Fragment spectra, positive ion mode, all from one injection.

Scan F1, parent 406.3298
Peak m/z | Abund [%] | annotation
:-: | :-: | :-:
89.060 | 100.0 | 
360.324 | 75.3 | C22H43NNaO+ (loss of CH2O2)
133.086 | 34.7 | 
71.086 | 21.0 | C5H11+
85.102 | 18.3 | C6H13+
57.071 | 17.3 | C4H9+
406.331 | 17.0 | precursor
361.327 | 16.1 | 
149.024 | 12.4 | 
328.015 | 6.3 | 
130.087 | 6.1 | C6H12NO2+
67.973 | 6.0 | 
107.071 | 5.9 | C4H11O3+
174.128 | 4.2 | C12H16N+
97.102 | 4.1 | C7H13+
73.066 | 4.0 | C4H9O+
Best ion formula, uncertain: C23H45NNaO3+. This ion alone may not settle the call. Retention 5.2 min.

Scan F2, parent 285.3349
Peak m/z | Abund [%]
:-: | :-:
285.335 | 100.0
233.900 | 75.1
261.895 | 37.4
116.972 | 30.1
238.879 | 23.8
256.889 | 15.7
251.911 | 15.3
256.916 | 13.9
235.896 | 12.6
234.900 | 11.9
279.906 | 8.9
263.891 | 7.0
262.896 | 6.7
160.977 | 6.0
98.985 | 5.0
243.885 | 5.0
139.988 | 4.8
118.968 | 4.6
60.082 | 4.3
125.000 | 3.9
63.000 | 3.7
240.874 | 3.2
Reads as inorganic or metal-containing ion. Retention 5.3 min.

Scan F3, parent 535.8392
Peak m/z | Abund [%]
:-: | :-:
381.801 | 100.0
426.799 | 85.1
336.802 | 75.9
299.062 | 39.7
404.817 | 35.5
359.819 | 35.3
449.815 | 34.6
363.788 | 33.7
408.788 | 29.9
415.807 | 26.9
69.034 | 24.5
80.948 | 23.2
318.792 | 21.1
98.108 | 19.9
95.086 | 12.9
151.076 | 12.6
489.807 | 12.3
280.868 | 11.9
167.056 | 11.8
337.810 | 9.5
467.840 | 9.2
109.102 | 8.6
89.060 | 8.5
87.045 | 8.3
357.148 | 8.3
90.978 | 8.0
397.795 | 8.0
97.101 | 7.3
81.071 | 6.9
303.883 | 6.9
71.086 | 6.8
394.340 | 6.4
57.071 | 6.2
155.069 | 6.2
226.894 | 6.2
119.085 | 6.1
Reads as inorganic or metal-containing ion. Retention 5.3 min.

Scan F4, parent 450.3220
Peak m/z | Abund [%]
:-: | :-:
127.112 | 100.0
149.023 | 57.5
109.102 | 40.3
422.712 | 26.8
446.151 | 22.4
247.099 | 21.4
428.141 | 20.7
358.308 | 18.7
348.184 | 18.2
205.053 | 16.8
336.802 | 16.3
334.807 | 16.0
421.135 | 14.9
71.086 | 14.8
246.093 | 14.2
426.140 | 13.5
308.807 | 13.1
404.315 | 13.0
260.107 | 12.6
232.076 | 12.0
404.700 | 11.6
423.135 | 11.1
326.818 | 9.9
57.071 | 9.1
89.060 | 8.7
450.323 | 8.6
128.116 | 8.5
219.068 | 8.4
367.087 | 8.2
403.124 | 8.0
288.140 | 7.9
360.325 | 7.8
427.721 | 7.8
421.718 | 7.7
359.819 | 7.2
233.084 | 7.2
Best ion formula, uncertain: C26H44NO5+. Retention 5.3 min.

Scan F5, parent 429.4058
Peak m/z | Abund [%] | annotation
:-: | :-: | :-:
189.016 | 100.0 | 
338.342 | 75.5 | C22H44NO+ (loss of C3H9NO2)
301.141 | 63.3 | 
359.029 | 42.4 | 
91.058 | 37.0 | 
109.102 | 35.9 | C8H13+
97.102 | 35.8 | C7H13+
95.086 | 35.4 | C7H11+
321.316 | 34.4 | C22H41O+
83.086 | 29.1 | C6H11+
111.117 | 27.5 | C8H15+
303.305 | 26.5 | C22H39+
317.136 | 26.2 | 
81.071 | 25.0 | C6H9+
123.117 | 24.2 | C9H15+
167.056 | 23.4 | 
74.097 | 22.9 | C4H12N+
149.133 | 21.2 | C11H17+
135.117 | 21.2 | C10H15+
339.345 | 18.4 | 
57.071 | 18.3 | C4H9+
121.102 | 17.4 | C9H13+
69.071 | 16.9 | C5H9+
114.074 | 15.3 | 
171.005 | 14.8 | 
169.120 | 14.6 | 
319.300 | 14.1 | C22H39O+
80.948 | 12.6 | 
85.102 | 12.5 | C6H13+
137.133 | 12.0 | C10H17+
71.086 | 11.5 | C5H11+
371.162 | 11.5 | 
114.092 | 11.4 | C6H12NO+
125.133 | 10.7 | C9H17+
268.193 | 10.6 | 
360.030 | 10.0 | 
Best ion formula, uncertain: C25H53N2O3+. A better scan would help confirm this. Retention 5.4 min.

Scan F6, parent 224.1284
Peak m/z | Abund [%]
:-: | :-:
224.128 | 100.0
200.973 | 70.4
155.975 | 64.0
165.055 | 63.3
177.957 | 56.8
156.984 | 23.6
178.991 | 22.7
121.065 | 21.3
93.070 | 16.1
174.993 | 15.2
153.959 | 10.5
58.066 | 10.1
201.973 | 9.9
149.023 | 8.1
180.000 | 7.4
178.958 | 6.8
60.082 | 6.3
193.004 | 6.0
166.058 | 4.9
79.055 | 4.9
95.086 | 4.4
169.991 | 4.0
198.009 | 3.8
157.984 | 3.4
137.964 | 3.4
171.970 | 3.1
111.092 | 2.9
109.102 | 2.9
Best ion formula, uncertain: C12H18NO3+. Much of the strong signal is not assigned to this ion. Retention 5.4 min.

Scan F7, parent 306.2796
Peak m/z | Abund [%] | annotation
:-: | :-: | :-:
95.086 | 100.0 | C7H11+
72.045 | 94.9 | C3H6NO+
306.279 | 94.4 | precursor
81.071 | 80.3 | C6H9+
109.102 | 65.9 | C8H13+
128.107 | 43.7 | C7H14NO+
114.092 | 40.7 | C6H12NO+
142.123 | 38.5 | C8H16NO+
67.055 | 38.5 | C5H7+
123.117 | 37.1 | C9H15+
156.139 | 33.0 | C9H18NO+
184.170 | 28.6 | C11H22NO+
170.154 | 27.6 | C10H20NO+
121.102 | 24.7 | C9H13+
198.186 | 21.8 | C12H24NO+
135.117 | 18.5 | C10H15+
137.133 | 18.3 | C10H17+
107.086 | 17.3 | C8H11+
93.071 | 16.2 | C7H9+
182.154 | 14.6 | C11H20NO+
168.139 | 13.0 | C10H18NO+
83.086 | 12.5 | C6H11+
149.133 | 12.2 | C11H17+
212.201 | 11.8 | C13H26NO+ (loss of C7H10)
69.071 | 11.6 | C5H9+
163.148 | 11.5 | C12H19+
90.977 | 11.3 | 
210.185 | 10.6 | C13H24NO+ (loss of C7H12)
177.164 | 10.5 | C13H21+
196.170 | 10.1 | C12H22NO+
261.221 | 10.1 | 
154.123 | 10.0 | C9H16NO+
224.201 | 9.8 | C14H26NO+ (loss of C6H10)
133.102 | 8.9 | C10H13+
243.211 | 8.5 | C18H27+ (loss of C2H9NO)
97.102 | 8.0 | C7H13+
Likely the lipid FA 18:3 amide of dimethylamine (C20H35NO, [M+H]+). Retention 5.4 min.

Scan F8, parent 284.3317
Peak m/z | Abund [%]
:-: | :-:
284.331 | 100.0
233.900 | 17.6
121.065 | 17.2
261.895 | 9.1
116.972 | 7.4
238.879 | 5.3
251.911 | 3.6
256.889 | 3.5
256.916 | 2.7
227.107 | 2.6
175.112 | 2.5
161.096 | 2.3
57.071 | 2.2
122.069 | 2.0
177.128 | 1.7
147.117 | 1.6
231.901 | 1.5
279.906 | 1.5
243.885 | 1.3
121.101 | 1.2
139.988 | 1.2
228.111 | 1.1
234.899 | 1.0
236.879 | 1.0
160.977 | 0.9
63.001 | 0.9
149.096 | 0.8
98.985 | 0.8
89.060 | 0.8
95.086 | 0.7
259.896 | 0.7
Reads as inorganic or metal-containing ion. A better scan would help confirm this. Retention 5.5 min.

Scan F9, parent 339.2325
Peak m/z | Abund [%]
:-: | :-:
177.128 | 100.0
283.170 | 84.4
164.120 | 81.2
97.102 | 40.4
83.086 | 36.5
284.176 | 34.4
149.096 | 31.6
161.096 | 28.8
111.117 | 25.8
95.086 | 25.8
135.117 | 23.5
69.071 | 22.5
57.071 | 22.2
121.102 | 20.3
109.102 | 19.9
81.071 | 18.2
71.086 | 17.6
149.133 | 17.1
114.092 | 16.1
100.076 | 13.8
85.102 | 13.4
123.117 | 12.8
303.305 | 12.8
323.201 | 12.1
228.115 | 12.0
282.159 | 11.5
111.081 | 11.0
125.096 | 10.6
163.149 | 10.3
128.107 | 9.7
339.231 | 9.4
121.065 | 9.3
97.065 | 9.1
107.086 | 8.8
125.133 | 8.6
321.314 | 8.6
Precursor loses C4H8 to 283.170. Low-mass fragments fit 163.149 C12H19+, 149.133 C11H17+, 149.096 C10H13O+, 135.117 C10H15+, 128.107 C7H14NO+, 125.133 C9H17+, 125.096 C8H13O+, 123.117 C9H15+, 121.102 C9H13+, 121.065 C8H9O+, 114.092 C6H12NO+, 111.117 C8H15+, 111.081 C7H11O+, 109.102 C8H13+, 107.086 C8H11+, 100.076 C5H10NO+, 97.102 C7H13+, 97.065 C6H9O+, 95.086 C7H11+, 85.102 C6H13+, 83.086 C6H11+, 81.071 C6H9+, 71.086 C5H11+, 69.071 C5H9+. Retention 5.5 min.

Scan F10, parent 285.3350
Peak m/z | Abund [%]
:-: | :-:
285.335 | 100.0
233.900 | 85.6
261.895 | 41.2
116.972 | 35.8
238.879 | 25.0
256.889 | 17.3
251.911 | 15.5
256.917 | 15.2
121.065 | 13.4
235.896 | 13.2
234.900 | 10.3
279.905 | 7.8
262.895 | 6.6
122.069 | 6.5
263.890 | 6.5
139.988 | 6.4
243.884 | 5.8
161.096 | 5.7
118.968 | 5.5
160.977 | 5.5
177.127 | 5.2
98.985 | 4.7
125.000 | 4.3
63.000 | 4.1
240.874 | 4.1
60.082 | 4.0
Reads as inorganic or metal-containing ion. Retention 5.5 min.

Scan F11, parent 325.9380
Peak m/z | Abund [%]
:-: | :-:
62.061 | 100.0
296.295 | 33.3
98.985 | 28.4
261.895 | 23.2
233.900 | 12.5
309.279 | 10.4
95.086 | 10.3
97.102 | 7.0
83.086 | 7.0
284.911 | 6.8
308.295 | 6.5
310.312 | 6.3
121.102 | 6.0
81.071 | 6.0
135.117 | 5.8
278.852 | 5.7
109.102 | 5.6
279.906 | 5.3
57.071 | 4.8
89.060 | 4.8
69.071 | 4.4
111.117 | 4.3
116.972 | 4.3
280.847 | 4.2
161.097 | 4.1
Reads as inorganic or metal-containing ion. A better scan would help confirm this. Retention 5.5 min.

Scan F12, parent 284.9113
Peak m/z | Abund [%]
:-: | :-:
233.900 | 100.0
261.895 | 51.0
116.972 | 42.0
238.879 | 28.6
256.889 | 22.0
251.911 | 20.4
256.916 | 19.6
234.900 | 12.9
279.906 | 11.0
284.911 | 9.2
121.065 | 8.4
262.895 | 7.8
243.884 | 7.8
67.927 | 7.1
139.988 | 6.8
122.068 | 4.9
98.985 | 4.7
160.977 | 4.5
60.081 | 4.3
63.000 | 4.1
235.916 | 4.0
Reads as inorganic or metal-containing ion. Retention 5.5 min.

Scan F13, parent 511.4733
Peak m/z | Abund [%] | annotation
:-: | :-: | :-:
71.086 | 100.0 | C5H11+
85.102 | 95.5 | C6H13+
129.055 | 74.2 | C6H9O3+
57.071 | 68.6 | C4H9+
147.065 | 57.5 | C6H11O4+
104.107 | 51.9 | 
101.060 | 46.6 | C5H9O2+
89.060 | 40.0 | 
111.045 | 36.7 | C6H7O2+
255.232 | 30.8 | 
133.086 | 26.8 | 
371.162 | 19.0 | 
99.117 | 16.5 | C7H15+
80.949 | 9.8 | 
184.074 | 7.8 | 
256.235 | 6.8 | 
113.133 | 6.7 | C8H17+
336.801 | 5.6 | 
98.106 | 5.6 | 
Composition C32H63O4+; not identified further. Class: Fatty Acyls. A better scan would help confirm this. Retention 5.5 min.

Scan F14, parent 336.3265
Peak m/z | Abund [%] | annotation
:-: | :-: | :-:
281.154 | 100.0 | 
95.086 | 97.0 | C7H11+
109.102 | 87.3 | C8H13+
81.071 | 76.8 | C6H9+
97.102 | 69.4 | C7H13+
83.086 | 64.4 | C6H11+
319.300 | 61.9 | C22H39O+ (loss of NH3)
123.117 | 56.8 | C9H15+
69.071 | 43.4 | C5H9+
121.102 | 41.5 | C9H13+
135.117 | 38.9 | C10H15+
111.117 | 36.3 | C8H15+
57.071 | 30.0 | C4H9+
137.133 | 28.4 | C10H17+
149.133 | 28.3 | C11H17+
301.289 | 27.2 | C22H37+ (loss of H2O + NH3)
107.086 | 26.3 | C8H11+
67.055 | 22.7 | C5H7+
71.086 | 20.5 | C5H11+
147.117 | 20.5 | C11H15+
114.092 | 20.1 | C6H12NO+
163.148 | 19.4 | C12H19+
133.101 | 19.3 | C10H13+
100.076 | 17.9 | C5H10NO+
161.133 | 17.2 | C12H17+
165.128 | 16.6 | C11H17O+
93.071 | 15.8 | C7H9+
320.302 | 15.2 | 
336.326 | 14.8 | precursor
175.148 | 14.7 | C13H19+
119.086 | 14.3 | C9H11+
128.107 | 13.7 | C7H14NO+
97.065 | 13.3 | C6H9O+
142.123 | 13.2 | C8H16NO+
151.148 | 12.9 | C11H19+
111.081 | 12.9 | C7H11O+
Best ion formula, uncertain: C22H42NO+. Retention 5.5 min.

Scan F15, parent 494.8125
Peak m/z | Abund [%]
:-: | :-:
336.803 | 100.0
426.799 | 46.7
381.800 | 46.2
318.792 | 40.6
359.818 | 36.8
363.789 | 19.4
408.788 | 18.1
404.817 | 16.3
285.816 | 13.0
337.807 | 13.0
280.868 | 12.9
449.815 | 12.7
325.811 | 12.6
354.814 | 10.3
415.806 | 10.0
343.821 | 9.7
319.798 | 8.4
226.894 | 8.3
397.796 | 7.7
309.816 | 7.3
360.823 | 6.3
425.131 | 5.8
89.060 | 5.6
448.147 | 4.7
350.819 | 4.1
Reads as inorganic or metal-containing ion. Retention 5.5 min.

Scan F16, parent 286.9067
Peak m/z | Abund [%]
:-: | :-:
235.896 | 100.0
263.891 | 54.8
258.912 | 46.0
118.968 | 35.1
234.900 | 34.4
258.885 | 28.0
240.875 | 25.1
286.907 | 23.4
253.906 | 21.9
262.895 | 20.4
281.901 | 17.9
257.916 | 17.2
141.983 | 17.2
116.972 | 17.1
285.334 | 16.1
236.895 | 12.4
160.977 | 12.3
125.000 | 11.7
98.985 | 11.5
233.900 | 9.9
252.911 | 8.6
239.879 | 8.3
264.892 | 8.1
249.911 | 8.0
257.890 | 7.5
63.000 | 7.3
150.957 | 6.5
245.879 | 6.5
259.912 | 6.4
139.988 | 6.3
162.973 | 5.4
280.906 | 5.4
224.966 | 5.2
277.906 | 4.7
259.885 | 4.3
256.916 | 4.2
Reads as inorganic or metal-containing ion. Retention 5.6 min.

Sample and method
Mass spectrometer: Q Exactive Plus
Sample metadata: run type: pooled QC
Dataset: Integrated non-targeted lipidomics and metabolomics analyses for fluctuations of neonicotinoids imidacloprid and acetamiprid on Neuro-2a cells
